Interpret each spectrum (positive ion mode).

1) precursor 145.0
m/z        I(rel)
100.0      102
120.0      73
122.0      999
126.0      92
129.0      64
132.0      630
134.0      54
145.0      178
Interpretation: Best ion formula, uncertain: C5H2N2NaS+. A better scan would help confirm this. RT 39 s.

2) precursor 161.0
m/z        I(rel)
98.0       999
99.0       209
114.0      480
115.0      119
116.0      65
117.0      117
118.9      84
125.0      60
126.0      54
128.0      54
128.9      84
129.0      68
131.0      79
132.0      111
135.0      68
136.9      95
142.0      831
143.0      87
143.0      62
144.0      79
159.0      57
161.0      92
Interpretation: Likely inorganic or metal-containing ion. A better scan would help confirm this. Estimated probability 0.63. RT 40 s.

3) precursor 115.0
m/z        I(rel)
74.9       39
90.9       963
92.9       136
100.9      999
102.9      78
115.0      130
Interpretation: Likely inorganic or metal-containing ion. A better scan would help confirm this. Estimated probability 0.50. RT 40 s.

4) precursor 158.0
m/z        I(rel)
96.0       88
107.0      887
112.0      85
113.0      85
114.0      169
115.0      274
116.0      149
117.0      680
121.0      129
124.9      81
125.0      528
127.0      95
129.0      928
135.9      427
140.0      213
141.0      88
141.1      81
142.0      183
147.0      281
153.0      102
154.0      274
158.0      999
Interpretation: Likely inorganic or metal-containing ion. A better scan would help confirm this. Estimated probability 0.59. RT 54 s.

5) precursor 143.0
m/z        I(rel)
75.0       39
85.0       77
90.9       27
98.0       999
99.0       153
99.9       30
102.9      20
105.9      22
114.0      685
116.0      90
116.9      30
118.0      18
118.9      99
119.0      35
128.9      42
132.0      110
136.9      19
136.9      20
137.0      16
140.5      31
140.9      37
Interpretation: Likely inorganic or metal-containing ion. A better scan would help confirm this. Estimated probability 0.75. RT 68 s.

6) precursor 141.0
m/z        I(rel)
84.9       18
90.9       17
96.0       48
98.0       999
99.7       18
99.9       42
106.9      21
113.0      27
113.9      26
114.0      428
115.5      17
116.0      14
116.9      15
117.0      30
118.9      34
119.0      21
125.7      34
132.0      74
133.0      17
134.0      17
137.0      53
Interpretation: Likely inorganic or metal-containing ion. A better scan would help confirm this. Estimated probability 0.59. RT 94 s.

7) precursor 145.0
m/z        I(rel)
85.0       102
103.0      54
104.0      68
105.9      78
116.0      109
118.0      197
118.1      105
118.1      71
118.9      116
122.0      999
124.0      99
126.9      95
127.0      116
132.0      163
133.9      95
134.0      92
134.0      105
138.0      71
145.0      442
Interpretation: Best ion formula, uncertain: C5H2N2NaS+. A better scan would help confirm this. RT 96 s.

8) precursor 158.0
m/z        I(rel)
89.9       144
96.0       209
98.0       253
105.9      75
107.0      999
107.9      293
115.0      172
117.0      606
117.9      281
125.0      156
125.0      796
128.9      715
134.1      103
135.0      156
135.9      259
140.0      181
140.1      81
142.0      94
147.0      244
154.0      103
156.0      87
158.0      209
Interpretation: Likely inorganic or metal-containing ion. A better scan would help confirm this. Estimated probability 0.62. RT 98 s.

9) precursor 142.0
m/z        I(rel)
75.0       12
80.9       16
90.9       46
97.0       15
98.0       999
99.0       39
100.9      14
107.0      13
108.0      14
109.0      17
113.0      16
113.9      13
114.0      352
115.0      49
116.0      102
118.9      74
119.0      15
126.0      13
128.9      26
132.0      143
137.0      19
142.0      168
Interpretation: Likely inorganic or metal-containing ion. A better scan would help confirm this. Estimated probability 0.76. RT 106 s.

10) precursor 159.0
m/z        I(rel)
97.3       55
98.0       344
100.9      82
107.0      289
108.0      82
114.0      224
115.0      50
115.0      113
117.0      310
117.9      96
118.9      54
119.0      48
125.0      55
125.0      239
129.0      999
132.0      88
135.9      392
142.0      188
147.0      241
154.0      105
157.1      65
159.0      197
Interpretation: Likely inorganic or metal-containing ion. A better scan would help confirm this. Estimated probability 0.67. RT 124 s.

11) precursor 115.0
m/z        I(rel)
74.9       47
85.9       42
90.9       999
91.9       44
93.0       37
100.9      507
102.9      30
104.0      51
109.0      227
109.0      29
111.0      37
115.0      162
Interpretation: Likely inorganic or metal-containing ion. A better scan would help confirm this. Estimated probability 0.56. RT 125 s.

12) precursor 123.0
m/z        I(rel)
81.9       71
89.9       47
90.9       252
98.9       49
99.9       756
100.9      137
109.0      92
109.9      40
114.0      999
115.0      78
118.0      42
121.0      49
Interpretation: Likely inorganic or metal-containing ion. A better scan would help confirm this. Estimated probability 0.61. RT 128 s.

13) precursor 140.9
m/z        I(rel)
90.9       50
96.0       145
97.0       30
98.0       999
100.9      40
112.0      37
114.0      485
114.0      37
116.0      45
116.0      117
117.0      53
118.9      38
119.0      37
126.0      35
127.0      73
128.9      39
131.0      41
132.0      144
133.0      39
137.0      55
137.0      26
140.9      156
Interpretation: Likely inorganic or metal-containing ion. A better scan would help confirm this. Estimated probability 0.62. RT 134 s.

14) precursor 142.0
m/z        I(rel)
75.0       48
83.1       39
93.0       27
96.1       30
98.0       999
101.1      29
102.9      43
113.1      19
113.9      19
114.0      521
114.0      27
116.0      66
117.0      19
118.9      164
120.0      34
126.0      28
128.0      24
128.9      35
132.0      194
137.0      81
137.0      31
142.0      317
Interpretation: Likely inorganic or metal-containing ion. A better scan would help confirm this. Estimated probability 0.75. RT 152 s.

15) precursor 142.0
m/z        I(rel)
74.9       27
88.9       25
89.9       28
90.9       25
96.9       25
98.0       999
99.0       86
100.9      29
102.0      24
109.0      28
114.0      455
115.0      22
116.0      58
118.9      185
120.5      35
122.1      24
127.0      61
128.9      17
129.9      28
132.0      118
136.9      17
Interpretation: Likely inorganic or metal-containing ion. A better scan would help confirm this. Estimated probability 0.74. RT 157 s.

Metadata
Instrument: maXis
Study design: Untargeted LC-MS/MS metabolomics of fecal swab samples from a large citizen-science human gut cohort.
Run type: blank
Study: AmericanGut3K dataset
Tags: Fecal
MassIVE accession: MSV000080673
